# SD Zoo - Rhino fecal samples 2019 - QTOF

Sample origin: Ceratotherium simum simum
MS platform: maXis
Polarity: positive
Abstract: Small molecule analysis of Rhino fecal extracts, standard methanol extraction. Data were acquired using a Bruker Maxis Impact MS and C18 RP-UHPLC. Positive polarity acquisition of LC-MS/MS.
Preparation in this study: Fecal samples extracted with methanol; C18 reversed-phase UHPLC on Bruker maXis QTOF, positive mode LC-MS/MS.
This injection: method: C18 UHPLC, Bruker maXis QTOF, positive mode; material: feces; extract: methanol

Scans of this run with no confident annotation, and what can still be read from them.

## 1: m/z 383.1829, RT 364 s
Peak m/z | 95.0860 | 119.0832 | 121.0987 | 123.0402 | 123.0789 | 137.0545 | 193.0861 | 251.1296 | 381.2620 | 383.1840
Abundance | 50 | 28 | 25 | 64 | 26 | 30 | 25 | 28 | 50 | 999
ion | C7H11+ | - | - | C5H8NaO2+ | C8H11O+ | - | C11H13O3+ | - | - | C21H28NaO5+ (precursor)
Which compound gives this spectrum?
Tentative composition C21H28NaO5+. Estimated probability 0.78.

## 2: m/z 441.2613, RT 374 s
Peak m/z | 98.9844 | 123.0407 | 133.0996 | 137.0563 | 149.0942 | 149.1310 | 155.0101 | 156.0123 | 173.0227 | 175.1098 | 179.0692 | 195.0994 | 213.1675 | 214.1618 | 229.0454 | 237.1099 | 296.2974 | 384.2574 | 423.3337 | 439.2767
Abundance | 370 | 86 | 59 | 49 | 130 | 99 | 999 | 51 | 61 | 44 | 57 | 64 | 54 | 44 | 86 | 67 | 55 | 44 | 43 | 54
ion | H4O4P+ | - | C10H13+ | - | C10H13O+ | C11H17+ | C3H8O5P+ | - | - | C12H15O+ | C10H11O3+ | C11H15O3+ | - | - | C6H14O7P+ | C13H17O4+ | - | - | - | -
Best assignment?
Tentatively the lipid LPG O-14:1 (C20H41O8P, [M+H]+). Estimated probability 0.61.

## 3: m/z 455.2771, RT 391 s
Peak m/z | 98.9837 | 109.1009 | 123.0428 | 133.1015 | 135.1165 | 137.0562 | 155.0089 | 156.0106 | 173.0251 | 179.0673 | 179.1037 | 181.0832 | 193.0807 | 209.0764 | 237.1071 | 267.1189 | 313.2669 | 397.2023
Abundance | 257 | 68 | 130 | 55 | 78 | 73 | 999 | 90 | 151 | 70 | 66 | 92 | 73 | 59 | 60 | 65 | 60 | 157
ion | H4O4P+ | C8H13+ | C7H7O2+ | C10H13+ | C10H15+ | - | C3H8O5P+ | - | - | - | - | - | - | - | - | - | - | -
Which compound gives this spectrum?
Tentative composition C21H44O8P+. Likely class: Glycerophospholipids. This scan alone may not settle the call. Estimated probability 0.73.

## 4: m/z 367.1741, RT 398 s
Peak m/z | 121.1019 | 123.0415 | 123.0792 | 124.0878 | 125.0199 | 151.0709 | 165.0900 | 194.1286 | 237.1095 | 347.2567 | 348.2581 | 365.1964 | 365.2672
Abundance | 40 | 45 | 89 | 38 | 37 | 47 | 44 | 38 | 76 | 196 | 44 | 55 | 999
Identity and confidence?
Tentative composition C17H28NaO7+. This spectrum alone may not be enough to confirm it. Some main peaks are unassigned, so the spectrum may be mixed.

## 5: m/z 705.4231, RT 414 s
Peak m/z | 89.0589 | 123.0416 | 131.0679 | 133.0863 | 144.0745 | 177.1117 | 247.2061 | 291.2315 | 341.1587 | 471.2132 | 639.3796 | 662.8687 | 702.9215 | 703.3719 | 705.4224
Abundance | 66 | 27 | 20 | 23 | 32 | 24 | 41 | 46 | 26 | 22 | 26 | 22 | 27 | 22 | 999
ion | C4H9O2+ | - | - | C6H13O3+ | - | C8H17O4+ | C17H27O+ | C19H31O2+ | C17H25O7+ | - | - | - | - | - | C32H65O16+ (precursor)
What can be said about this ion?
Tentative composition C32H65O16+. This scan alone may not settle the call. Estimated probability 0.76.
Chance of each structure for C32H66O17 [M+H-H2O]+: HO-PEG16-OH, OCCOCCOCCOCCOCCOCCOCCOCCOCCOCCOCCOCCOCCOCCOCCOCCO (0.30) | none of these (0.70)

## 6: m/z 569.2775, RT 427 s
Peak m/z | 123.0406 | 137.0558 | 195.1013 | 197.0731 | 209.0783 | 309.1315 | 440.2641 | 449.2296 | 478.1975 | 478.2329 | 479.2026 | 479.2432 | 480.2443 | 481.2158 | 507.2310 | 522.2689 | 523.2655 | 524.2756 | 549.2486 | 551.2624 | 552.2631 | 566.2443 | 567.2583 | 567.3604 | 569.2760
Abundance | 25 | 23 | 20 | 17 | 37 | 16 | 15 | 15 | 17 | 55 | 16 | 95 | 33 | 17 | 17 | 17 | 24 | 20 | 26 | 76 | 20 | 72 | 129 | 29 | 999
ion | - | C3H9N2O4+ | C11H15O3+ | - | - | C17H17N4O2+ | C29H34N3O+ | - | C31H28NO4+ loss of C2H9N3O | - | C29H27N4O3+ loss of C4H10O2 | C30H31N4O2+ loss of C3H6O3 | - | - | - | - | C32H35N4O3+ loss of CH2O2 | - | - | C33H35N4O4+ loss of H2O | - | - | - | - | C33H37N4O5+ (precursor)
Which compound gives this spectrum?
Tentative composition C33H37N4O5+. This scan alone may not settle the call. Estimated probability 0.77.

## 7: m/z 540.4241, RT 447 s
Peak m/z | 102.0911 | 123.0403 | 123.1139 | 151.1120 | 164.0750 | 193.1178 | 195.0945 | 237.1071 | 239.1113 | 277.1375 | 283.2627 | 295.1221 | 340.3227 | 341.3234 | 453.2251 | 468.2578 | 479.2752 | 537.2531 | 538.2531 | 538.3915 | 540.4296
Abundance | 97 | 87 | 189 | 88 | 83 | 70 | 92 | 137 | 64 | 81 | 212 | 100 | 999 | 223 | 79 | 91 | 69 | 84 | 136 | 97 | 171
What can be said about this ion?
Tentative composition C31H58NO6+.

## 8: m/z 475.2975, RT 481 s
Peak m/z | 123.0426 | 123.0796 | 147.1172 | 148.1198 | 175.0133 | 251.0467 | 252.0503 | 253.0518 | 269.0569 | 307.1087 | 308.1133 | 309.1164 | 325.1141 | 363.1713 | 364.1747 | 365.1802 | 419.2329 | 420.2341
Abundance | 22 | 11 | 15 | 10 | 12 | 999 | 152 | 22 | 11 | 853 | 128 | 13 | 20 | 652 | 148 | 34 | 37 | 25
ion | - | - | - | - | - | - | - | - | - | C16H20O4P+ | - | - | - | C20H28O4P+ | - | - | - | -
Which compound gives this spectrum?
C28H44O4P+; most likely C28H43O4P as [M+H]+. No structure assigned. Likely class: Organic phosphoric acids and derivatives. Estimated probability 0.90.
Chance of each structure for C28H43O4P [M+H]+: bis(2,4-ditert-butylphenyl) hydrogen phosphate, CC(C)(C)c1ccc(OP(=O)(O)Oc2ccc(C(C)(C)C)cc2C(C)(C)C)c(C(C)(C)C)c1 (0.30) | bis(2,6-ditert-butylphenyl) hydrogen phosphate, CC(C)(C)c1cccc(C(C)(C)C)c1OP(=O)(O)Oc1c(C(C)(C)C)cccc1C(C)(C)C (0.07) | CC(C)(C)CC(C)(C)c1ccc(OP(=O)(O)Oc2ccc(C(C)(C)CC(C)(C)C)cc2)cc1 (0.04) | bis(3,5-ditert-butylphenyl) hydrogen phosphate, CC(C)(C)c1cc(OP(=O)(O)Oc2cc(C(C)(C)C)cc(C(C)(C)C)c2)cc(C(C)(C)C)c1 (0.03) | none of these (0.56)
